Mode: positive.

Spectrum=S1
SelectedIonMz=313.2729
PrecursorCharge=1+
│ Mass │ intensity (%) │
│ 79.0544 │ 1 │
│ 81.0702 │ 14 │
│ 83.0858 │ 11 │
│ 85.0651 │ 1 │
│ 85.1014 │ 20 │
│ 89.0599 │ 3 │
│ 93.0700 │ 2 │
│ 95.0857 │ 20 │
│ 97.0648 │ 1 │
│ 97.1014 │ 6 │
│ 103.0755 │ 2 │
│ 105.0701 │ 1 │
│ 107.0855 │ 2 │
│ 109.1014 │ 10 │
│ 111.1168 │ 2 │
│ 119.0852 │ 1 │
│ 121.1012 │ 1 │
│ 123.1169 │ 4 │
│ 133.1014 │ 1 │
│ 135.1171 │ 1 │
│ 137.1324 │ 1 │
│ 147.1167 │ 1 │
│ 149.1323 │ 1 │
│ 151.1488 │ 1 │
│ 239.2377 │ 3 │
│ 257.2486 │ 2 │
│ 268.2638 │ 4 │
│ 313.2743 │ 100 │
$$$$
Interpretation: A weak lead: MG 16:0, C19H38O4, [M+H-H2O]+. (p = 0.53). Retention time: 5.8 min.
Peak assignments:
  79.0544 = C6H7+
  81.0702 = C6H9+
  83.0858 = C6H11+
  85.0651 = C5H9O+
  85.1014 = C6H13+
  93.0700 = C7H9+
  95.0857 = C7H11+
  97.1014 = C7H13+
  103.0755 = C5H11O2+
  107.0855 = C8H11+
  109.1014 = C8H13+
  111.1168 = C8H15+
  123.1169 = C9H15+
  133.1014 = C10H13+
  135.1171 = C10H15+
  137.1324 = C10H17+
  151.1488 = C11H19+
  239.2377 = C16H31O+ (loss of C3H6O2)
  257.2486 = C16H33O2+ (loss of C3H4O)
  313.2743 = precursor

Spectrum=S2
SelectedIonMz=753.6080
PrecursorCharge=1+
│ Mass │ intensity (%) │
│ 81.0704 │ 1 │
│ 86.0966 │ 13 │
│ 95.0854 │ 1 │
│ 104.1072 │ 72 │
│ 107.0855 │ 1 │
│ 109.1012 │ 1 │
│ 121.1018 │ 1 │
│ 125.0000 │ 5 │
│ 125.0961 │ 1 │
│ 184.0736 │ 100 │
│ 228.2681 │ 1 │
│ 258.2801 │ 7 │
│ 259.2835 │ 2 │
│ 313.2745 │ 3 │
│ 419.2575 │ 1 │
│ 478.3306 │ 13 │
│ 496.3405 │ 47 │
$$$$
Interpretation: Low-mass fragments fit 104.1072 C5H14NO+, 86.0966 C5H12N+. Retention time: 5.8 min.

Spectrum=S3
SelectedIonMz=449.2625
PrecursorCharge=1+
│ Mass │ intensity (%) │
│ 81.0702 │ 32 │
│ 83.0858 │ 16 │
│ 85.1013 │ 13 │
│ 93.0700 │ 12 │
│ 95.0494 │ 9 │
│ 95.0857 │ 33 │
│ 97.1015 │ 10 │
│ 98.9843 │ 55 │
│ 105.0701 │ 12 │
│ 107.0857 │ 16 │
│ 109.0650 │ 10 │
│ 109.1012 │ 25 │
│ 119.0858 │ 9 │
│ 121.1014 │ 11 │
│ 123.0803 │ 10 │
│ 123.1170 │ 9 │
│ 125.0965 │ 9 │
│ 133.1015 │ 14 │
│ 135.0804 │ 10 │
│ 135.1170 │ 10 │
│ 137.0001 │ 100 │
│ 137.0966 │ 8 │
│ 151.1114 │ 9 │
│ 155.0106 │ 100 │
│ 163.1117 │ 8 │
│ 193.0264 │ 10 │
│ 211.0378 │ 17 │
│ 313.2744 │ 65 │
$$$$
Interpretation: Low-mass fragments fit 137.0966 C9H13O+, 135.1170 C10H15+, 133.1015 C10H13+, 123.1170 C9H15+, 119.0858 C9H11+, 109.1012 C8H13+, 109.0650 C7H9O+, 107.0857 C8H11+, 105.0701 C8H9+, 97.1015 C7H13+, 95.0857 C7H11+, 95.0494 C6H7O+, 93.0700 C7H9+, 85.1013 C6H13+, 83.0858 C6H11+, 81.0702 C6H9+. Tentative formulas, best first: C22H38N2NaO6+ (score 0.14, explains 100%). Retention time: 5.8 min.

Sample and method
Source given for the study: Homo sapiens
Instrument: Q Exactive
This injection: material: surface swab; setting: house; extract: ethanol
Study: Homechem LCMS data
Accession: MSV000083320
